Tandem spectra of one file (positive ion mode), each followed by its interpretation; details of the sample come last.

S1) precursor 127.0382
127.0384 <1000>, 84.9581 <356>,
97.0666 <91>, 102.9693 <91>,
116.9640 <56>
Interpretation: Ion formula probably C6H7O3+. A better scan would help confirm this. Retention time: 0.6 min.

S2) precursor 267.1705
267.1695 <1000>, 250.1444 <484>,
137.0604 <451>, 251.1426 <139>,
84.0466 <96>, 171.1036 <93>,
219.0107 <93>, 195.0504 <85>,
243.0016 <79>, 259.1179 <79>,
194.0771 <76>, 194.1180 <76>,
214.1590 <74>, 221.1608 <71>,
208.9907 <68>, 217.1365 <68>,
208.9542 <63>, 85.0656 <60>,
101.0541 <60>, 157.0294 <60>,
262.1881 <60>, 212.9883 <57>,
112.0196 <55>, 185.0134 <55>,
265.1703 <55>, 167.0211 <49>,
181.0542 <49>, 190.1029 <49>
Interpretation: C14H23N2O3+; most likely C14H22N2O3 as [M+H]+. No structure assigned. Retention time: 0.9 min.

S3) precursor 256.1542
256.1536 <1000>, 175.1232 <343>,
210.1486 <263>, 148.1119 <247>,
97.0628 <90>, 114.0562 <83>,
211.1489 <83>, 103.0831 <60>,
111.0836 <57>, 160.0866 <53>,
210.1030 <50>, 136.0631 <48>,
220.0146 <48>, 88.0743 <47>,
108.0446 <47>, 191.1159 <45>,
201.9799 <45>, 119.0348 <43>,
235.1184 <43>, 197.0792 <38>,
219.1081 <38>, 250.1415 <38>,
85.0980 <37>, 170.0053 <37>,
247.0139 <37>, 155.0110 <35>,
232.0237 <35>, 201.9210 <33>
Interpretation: Ion formula probably C13H22NO4+. Another ion of the same compound would help confirm this. Retention time: 0.7 min.

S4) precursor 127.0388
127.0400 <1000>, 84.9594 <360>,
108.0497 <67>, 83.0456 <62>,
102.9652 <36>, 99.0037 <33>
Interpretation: Ion formula probably C6H7O3+. Retention time: 0.6 min.

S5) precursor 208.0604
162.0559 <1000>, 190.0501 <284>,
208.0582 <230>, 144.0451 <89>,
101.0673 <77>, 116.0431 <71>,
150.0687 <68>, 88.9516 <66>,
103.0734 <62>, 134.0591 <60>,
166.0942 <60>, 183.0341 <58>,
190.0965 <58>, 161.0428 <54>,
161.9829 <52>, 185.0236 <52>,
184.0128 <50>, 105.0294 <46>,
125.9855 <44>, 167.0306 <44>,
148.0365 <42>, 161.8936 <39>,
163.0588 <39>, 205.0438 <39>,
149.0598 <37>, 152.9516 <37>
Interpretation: C10H10NO4+; most likely C10H9NO4 as [M+H]+. No structure assigned. A better scan would help confirm this. Retention time: 1.5 min.
Peak assignments: 134.0591 C8H8NO+ | 144.0451 C9H6NO+ | 162.0559 C9H8NO2+ | 190.0501 C10H8NO3+ | 208.0582 C10H10NO4+ (precursor)

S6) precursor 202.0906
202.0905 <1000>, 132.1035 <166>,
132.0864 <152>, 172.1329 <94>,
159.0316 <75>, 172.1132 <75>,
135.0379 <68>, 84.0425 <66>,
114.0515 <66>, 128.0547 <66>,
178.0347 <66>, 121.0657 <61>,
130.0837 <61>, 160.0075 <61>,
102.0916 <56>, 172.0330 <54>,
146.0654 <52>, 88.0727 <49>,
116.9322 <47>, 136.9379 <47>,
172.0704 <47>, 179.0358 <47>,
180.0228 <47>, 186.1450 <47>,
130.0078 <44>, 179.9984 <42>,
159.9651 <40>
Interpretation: Small ions: 172.0704 C6H10N3O3+. Retention time: 0.6 min.

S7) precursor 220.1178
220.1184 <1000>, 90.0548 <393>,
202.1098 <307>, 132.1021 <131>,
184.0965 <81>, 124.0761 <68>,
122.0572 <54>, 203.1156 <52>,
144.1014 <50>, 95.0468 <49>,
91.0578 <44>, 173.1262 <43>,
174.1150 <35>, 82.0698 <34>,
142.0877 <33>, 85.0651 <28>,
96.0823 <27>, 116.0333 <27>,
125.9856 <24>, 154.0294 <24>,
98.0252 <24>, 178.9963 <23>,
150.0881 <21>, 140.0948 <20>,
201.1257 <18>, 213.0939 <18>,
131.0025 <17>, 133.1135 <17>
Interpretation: C9H18NO5+; most likely C9H17NO5 as [M+H]+. No structure assigned. Retention time: 0.6 min.
Possible structures for C9H17NO5 [M+H]+ (probability): pantothenic acid, CC(C)(CO)C(O)C(=O)NCCC(=O)O (43%) | not listed (57%)
Peak assignments: 85.0651 C5H9O+ | 90.0548 C3H8NO2+ | 116.0333 C4H6NO3+ | 124.0761 C7H10NO+ | 132.1021 C6H14NO2+ | 144.1014 C7H14NO2+ | 184.0965 C9H14NO3+ | 220.1184 C9H18NO5+ (precursor)

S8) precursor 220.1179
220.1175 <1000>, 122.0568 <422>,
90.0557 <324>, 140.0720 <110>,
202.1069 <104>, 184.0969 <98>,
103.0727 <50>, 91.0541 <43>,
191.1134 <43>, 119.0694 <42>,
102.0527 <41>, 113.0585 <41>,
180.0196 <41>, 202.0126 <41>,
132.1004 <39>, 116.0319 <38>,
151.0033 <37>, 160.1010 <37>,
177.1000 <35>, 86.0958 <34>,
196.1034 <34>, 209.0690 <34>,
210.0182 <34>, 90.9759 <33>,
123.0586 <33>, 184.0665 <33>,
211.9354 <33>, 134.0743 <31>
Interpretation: Likely pantothenic acid, CC(C)(CO)C(O)C(=O)NCCC(=O)O (C9H17NO5, [M+H]+). Likely class: Organooxygen compounds. Retention time: 0.6 min.
Possible structures for C9H17NO5 [M+H]+ (probability): pantothenic acid, CC(C)(CO)C(O)C(=O)NCCC(=O)O (85%) | not listed (15%)
Peak assignments: 86.0958 C5H12N+ | 90.0557 C3H8NO2+ | 91.0541 C7H7+ | 113.0585 C6H9O2+ | 119.0694 C5H11O3+ | 184.0969 C9H14NO3+ | 202.1069 C9H16NO4+ | 220.1175 C9H18NO5+ (precursor)

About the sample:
Source: Homo sapiens
Acquired on: impact
Study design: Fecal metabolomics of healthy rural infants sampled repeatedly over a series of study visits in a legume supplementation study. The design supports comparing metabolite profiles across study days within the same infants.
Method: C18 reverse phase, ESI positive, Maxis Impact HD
Clinical group: healthy
Time: day 2
Extract: ethanol-water (9:1)
Material: feces
Title: Malawi Legume Study
